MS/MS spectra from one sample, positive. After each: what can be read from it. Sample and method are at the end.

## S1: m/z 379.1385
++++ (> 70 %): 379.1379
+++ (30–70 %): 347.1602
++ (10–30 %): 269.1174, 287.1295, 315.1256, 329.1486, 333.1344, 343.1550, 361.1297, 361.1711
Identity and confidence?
Ion formula probably C19H23O8+. Eluted at 4.9 min.

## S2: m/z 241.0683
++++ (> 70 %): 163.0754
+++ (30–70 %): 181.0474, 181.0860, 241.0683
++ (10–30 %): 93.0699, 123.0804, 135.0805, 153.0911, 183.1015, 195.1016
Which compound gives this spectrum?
Ion formula C9H14NaO6+; adduct and structure open. Eluted at 5.0 min.

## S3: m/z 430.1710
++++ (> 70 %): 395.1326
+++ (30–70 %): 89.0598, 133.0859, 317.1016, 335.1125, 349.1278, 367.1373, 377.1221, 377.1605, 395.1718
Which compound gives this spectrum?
Ion C19H28NO10+, likely [M+NH4]+ of C19H24O10; structure open. A better scan would help confirm this. (p = 0.91). Eluted at 5.0 min.
Peak assignments: 395.1326 C19H23O9+; 377.1221 C19H21O8+; 349.1278 C18H21O7+; 335.1125 C17H19O7+; 317.1016 C17H17O6+; 133.0859 C6H13O3+; 89.0598 C4H9O2+

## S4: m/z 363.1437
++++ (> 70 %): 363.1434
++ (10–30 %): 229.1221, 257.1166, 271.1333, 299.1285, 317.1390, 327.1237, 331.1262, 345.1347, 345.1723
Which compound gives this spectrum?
Ion C19H23O7+, likely [M+H]+ of C19H22O7; structure open. (p = 0.87). Eluted at 5.1 min.
Peak assignments: 363.1434 C19H23O7+ (precursor); 327.1237 C19H19O5+; 317.1390 C18H21O5+; 299.1285 C18H19O4+; 271.1333 C17H19O3+; 257.1166 C16H17O3+; 229.1221 C15H17O2+

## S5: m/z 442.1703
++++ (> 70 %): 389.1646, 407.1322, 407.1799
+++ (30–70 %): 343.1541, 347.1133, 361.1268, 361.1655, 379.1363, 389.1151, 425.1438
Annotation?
Ion C20H28NO10+, likely [M+NH4]+ of C20H24O10; structure open. Eluted at 5.1 min.

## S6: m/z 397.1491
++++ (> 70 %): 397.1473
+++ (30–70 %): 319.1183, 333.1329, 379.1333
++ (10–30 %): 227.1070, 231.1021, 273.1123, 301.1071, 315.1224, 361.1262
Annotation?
Ion C19H25O9+, likely [M+H]+ of C19H24O9; structure open. (p = 0.93). Eluted at 5.1 min.
Peak assignments: 397.1473 C19H25O9+ (precursor); 333.1329 C18H21O6+; 319.1183 C17H19O6+; 315.1224 C18H19O5+; 301.1071 C17H17O5+; 273.1123 C16H17O4+; 231.1021 C14H15O3+; 227.1070 C15H15O2+

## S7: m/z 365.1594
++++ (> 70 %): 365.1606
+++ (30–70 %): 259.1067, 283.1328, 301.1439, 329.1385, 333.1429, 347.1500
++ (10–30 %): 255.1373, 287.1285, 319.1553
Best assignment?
Ion C19H25O7+, likely [M+H]+ of C19H24O7; structure open. (p = 0.95). Eluted at 5.2 min.
Peak assignments: 365.1606 C19H25O7+ (precursor); 347.1500 C19H23O6+; 329.1385 C19H21O5+; 319.1553 C18H23O5+; 301.1439 C18H21O4+; 287.1285 C17H19O4+; 283.1328 C18H19O3+; 255.1373 C17H19O2+

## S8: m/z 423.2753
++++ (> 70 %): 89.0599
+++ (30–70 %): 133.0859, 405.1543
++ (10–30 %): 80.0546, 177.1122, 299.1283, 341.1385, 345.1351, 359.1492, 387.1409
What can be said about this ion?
Low-mass fragments fit 133.0859 C6H13O3+, 89.0599 C4H9O2+. Possible markers: 133.0859 (polyethylene glycol unit), 89.0599 (polyethylene glycol unit). No confident formula. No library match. Eluted at 5.2 min.

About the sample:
Source given for the study: environmental samples
Acquired on: Q Exactive
Study design: Marine dissolved organic matter was extracted from seawater at Ocean Station Papa during the EXPORTS 2018 cruise. Dark bioassay incubations were sampled at initial and stationary phases to track changes in organic matter composition and bacterioplankton. The design compares initial and final time points within incubation experiments.
Extract: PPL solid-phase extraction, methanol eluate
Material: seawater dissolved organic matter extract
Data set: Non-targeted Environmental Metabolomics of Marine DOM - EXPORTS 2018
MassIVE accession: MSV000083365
